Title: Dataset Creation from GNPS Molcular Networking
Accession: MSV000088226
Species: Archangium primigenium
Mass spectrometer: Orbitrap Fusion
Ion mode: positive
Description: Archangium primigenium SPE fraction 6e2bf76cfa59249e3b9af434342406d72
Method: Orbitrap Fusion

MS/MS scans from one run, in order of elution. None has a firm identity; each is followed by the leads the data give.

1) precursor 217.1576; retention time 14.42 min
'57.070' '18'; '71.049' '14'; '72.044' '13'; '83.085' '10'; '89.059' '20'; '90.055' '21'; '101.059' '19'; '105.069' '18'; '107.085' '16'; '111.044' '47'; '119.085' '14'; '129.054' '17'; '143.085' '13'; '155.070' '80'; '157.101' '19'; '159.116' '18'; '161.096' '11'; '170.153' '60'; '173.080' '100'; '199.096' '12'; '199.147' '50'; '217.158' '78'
Best ion formula, uncertain: C15H21O+. Much of the strong signal is not assigned to this ion.

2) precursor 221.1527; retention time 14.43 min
'57.070' '27' (C4H9+); '59.049' '20' (C3H7O+); '87.044' '28' (C4H7O2+); '107.085' '13' (C8H11+); '109.101' '14' (C8H13+); '111.080' '22' (C7H11O+); '121.064' '12' (C8H9O+); '130.966' '15'; '132.982' '17'; '133.101' '10'; '137.096' '17' (C9H13O+); '144.982' '100'; '145.966' '22'; '153.091' '12' (C9H13O2+); '161.132' '10' (C12H17+); '162.992' '18'; '163.976' '12'; '165.091' '19' (C10H13O2+); '175.148' '21' (C13H19+); '193.158' '32' (C13H21O+); '203.179' '16'; '221.153' '44' (C14H21O2+ (precursor))
Likely formula C14H20O2 ([M+H]+, ion C14H21O2+). (p = 0.90)

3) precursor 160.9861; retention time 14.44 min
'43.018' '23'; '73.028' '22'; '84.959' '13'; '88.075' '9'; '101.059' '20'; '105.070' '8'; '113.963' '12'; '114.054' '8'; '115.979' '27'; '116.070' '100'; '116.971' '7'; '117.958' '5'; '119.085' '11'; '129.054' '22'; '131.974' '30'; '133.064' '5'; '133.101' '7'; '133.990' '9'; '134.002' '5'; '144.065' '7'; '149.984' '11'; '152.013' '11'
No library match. Formula: undetermined.

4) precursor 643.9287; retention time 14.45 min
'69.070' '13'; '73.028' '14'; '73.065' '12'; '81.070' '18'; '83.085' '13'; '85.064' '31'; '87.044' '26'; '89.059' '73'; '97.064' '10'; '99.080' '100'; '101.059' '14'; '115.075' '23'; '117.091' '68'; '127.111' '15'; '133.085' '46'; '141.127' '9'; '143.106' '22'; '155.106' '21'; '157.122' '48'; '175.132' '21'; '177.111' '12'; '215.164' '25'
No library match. Formula: undetermined. By mass alone: 157.122 C9H17O2+, 155.106 C9H15O2+, 143.106 C8H15O2+, 141.127 C9H17O+, 127.111 C8H15O+, 117.091 C6H13O2+, 115.075 C6H11O2+, 101.059 C5H9O2+, 99.080 C6H11O+, 97.064 C6H9O+, 89.059 C4H9O2+, 87.044 C4H7O2+, 85.064 C5H9O+, 83.085 C6H11+, 81.070 C6H9+, 73.065 C4H9O+, 73.028 C3H5O2+, 69.070 C5H9+. Possible markers: 89.059 (polyethylene glycol unit).

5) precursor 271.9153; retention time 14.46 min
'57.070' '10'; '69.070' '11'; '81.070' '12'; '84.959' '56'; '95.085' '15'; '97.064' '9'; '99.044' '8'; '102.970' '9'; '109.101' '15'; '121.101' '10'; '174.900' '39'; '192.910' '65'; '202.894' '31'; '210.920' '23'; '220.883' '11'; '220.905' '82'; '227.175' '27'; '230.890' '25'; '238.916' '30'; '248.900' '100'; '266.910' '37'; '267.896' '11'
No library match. Formula: undetermined. By mass alone: 69.070 C5H9+, 57.070 C4H9+.

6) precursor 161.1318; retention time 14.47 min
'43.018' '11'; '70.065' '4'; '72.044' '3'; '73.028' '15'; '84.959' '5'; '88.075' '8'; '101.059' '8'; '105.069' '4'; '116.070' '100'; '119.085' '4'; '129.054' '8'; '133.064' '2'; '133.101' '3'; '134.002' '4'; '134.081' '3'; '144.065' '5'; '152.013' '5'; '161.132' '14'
Ion formula C12H17+; adduct and structure open. This ion alone may not settle the call. Much of the strong signal is not assigned to this ion.

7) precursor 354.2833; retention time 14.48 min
'56.049' '4'; '57.070' '4' (C4H9+); '59.049' '56' (C3H7O+); '73.028' '12' (C3H5O2+); '74.060' '20'; '81.070' '7' (C6H9+); '87.044' '95' (C4H7O2+); '89.059' '4' (C4H9O2+); '91.057' '4'; '95.085' '10' (C7H11+); '101.059' '7' (C5H9O2+); '102.055' '24'; '106.049' '6'; '109.101' '5' (C8H13+); '117.091' '23' (C6H13O2+); '120.065' '100'; '121.069' '4'; '135.116' '5' (C10H15+); '161.132' '3'; '175.132' '5' (C9H19O3+); '308.899' '5'; '336.252' '4'
Best ion formula, uncertain: C17H40NO6+. A better scan would help confirm this. (p = 0.85)

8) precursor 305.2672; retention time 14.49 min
'57.070' '65' (C4H9+); '59.049' '19' (C3H7O+); '69.070' '17' (C5H9+); '71.085' '60' (C5H11+); '85.101' '45' (C6H13+); '87.044' '31' (C4H7O2+); '89.059' '74'; '107.070' '12' (C4H11O3+); '111.116' '70' (C8H15+); '133.086' '13'; '151.096' '21' (C6H15O4+); '199.169' '22'; '199.869' '14'; '208.003' '27'; '217.879' '12'; '227.200' '16' (C14H27O2+); '230.060' '29'; '235.870' '28'; '248.070' '12'; '253.880' '100'; '267.974' '13'; '276.895' '13'
Likely formula C17H36O4 ([M+H]+, ion C17H37O4+). Likely class: Organooxygen compounds. (p = 0.97).
Chance of each structure for C17H36O4 [M+H]+: 2-[2-(2-undecoxyethoxy)ethoxy]ethanol, CCCCCCCCCCCOCCOCCOCCO: 16%; none of these: 84%

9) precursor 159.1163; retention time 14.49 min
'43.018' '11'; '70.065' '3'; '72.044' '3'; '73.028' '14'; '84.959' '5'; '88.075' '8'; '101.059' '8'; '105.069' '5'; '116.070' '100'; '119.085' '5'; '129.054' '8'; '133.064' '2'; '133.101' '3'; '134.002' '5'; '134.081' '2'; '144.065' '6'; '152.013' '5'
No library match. Formula: undetermined.

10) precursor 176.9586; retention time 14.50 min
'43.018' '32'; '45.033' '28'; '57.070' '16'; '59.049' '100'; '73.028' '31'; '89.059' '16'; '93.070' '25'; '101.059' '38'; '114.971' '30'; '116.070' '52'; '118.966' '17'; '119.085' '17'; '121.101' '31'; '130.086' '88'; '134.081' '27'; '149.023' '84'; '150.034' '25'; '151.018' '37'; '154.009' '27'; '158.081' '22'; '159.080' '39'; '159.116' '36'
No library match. Formula: undetermined.

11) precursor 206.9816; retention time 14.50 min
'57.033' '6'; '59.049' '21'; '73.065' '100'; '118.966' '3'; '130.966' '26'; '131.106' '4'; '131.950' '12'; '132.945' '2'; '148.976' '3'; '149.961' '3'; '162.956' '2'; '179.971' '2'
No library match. Formula: undetermined. Mass differences fit C2H5NO2 to 131.950.

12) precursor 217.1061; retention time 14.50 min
'57.070' '16' (C4H9+); '71.049' '14' (C4H7O+); '72.044' '17'; '73.065' '13' (C4H9O+); '89.059' '16' (C4H9O2+); '90.055' '20'; '101.059' '15' (C5H9O2+); '105.069' '13' (C8H9+); '111.044' '49' (C6H7O2+); '119.085' '12' (C9H11+); '129.054' '11' (C6H9O3+); '143.085' '19'; '145.101' '8'; '155.070' '75' (C8H11O3+); '157.101' '15'; '159.116' '16'; '161.096' '8'; '170.153' '56'; '173.080' '100' (C8H13O4+); '199.096' '12' (C10H15O4+); '199.148' '46'; '217.106' '94' (C10H17O5+ (precursor))
Best ion formula, uncertain: C10H17O5+. (p = 0.78).
Chance of each structure for C10H16O5 [M+H]+: Lactone G (AA-DEG), O=C1CCCCC(=O)OCCOCCO1: 10%; none of these: 90%

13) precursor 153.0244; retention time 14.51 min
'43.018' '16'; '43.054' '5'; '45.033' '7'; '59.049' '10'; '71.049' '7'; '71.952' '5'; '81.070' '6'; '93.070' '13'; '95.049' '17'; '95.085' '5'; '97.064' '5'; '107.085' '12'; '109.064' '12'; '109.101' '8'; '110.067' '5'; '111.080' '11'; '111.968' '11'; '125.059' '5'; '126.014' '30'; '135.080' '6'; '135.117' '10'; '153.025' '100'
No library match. Formula: undetermined. Mass differences fit HCN to 126.014.

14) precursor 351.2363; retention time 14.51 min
'57.070' '8' (C4H9+); '59.049' '12' (C3H7O+); '71.085' '9' (C5H11+); '73.028' '4'; '74.096' '3'; '85.101' '6' (C6H13+); '87.044' '26' (C4H7O2+); '89.059' '19' (C4H9O2+); '101.059' '100' (C5H9O2+); '102.063' '3'; '115.075' '8' (C6H11O2+); '133.086' '9'; '151.096' '9' (C6H15O4+); '195.122' '4'; '227.200' '26' (C14H27O2+); '228.204' '6'; '249.041' '2'; '264.873' '3'
Likely formula C17H34O7 ([M+H]+, ion C17H35O7+). (p = 0.89)

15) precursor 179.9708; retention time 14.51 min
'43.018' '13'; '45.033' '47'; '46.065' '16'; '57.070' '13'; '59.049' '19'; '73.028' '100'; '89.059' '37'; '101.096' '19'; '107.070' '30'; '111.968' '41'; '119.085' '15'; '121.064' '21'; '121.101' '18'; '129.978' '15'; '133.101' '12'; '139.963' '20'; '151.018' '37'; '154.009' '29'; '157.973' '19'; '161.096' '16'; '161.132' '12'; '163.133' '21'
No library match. Formula: undetermined. By mass alone: 43.018 C2H3O+.

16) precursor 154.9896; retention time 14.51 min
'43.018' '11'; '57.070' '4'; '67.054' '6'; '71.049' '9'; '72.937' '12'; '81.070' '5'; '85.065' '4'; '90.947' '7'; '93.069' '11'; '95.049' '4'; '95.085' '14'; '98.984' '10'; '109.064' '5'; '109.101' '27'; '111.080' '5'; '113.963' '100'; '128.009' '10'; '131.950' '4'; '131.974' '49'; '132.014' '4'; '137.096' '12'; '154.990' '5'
Reads as iron adduct ion (FeC4H7N2O+). (p = 0.95)

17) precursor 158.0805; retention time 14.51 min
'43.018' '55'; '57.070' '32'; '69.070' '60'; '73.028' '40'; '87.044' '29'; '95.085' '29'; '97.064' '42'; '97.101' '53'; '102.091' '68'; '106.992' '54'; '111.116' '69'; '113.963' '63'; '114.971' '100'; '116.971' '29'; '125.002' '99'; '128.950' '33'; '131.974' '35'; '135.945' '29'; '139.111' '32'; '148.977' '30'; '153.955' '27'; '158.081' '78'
Best ion formula, uncertain: C7H12NO3+. The call may need more than this one scan.

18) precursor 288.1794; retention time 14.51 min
'57.070' '44' (C4H9+); '69.070' '15' (C5H9+); '71.085' '19' (C5H11+); '73.028' '29' (C3H5O2+); '85.101' '13' (C6H13+); '87.044' '21' (C4H7O2+); '106.086' '14' (C4H12NO2+); '111.117' '21' (C8H15+); '116.070' '11' (C5H10NO2+); '143.106' '17' (C8H15O2+); '144.065' '47' (C6H10NO3+); '162.076' '23' (C6H12NO4+); '208.883' '36'; '226.893' '38'; '227.200' '27'; '236.878' '46'; '237.907' '39'; '242.175' '100' (C13H24NO3+); '246.861' '15'; '254.888' '38'; '264.872' '71'; '282.883' '30'
Likely formula C14H25NO5 ([M+H]+, ion C14H26NO5+). (p = 0.87)

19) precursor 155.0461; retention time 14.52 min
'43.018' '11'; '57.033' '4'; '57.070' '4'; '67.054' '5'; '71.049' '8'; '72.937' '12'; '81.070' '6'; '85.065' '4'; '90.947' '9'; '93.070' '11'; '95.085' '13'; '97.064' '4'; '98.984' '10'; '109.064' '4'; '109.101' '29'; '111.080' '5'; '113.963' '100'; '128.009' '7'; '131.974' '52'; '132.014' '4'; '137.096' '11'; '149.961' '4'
Best ion formula, uncertain: C4H12O4P+. The call may need more than this one scan. Much of the strong signal is not assigned to this ion.

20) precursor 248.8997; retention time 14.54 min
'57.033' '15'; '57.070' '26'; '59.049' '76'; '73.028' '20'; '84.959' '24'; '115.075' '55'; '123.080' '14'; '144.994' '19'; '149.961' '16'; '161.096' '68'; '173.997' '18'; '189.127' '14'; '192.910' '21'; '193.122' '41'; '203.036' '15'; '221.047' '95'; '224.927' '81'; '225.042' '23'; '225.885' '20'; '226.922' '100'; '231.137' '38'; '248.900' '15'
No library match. Formula: undetermined.

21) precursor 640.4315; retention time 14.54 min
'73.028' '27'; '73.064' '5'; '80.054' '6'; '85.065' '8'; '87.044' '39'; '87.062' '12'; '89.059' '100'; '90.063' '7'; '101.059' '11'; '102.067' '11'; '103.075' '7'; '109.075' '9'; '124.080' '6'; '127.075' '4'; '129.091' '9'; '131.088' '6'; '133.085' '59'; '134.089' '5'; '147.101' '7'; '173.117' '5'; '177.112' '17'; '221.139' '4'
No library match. Ranked ion formulas (unconfirmed): C35H63NO7P+ (75% of fragment height). The first would be C35H62NO7P as [M+H]+. Under C35H63NO7P+: peaks explained: 173.117 C9H17O3+, 147.101 C7H15O3+, 129.091 C7H13O2+, 103.075 C5H11O2+, 101.059 C5H9O2+, 87.044 C4H7O2+, 85.065 C5H9O+, 73.064 C4H9O+, 73.028 C3H5O2+.

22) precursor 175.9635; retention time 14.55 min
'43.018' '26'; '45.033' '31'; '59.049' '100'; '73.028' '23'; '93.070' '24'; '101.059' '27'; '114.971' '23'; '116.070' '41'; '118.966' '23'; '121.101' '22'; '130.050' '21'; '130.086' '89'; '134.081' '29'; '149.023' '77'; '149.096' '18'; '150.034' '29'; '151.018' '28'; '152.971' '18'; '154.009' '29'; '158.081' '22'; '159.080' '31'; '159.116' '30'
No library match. Formula: undetermined.
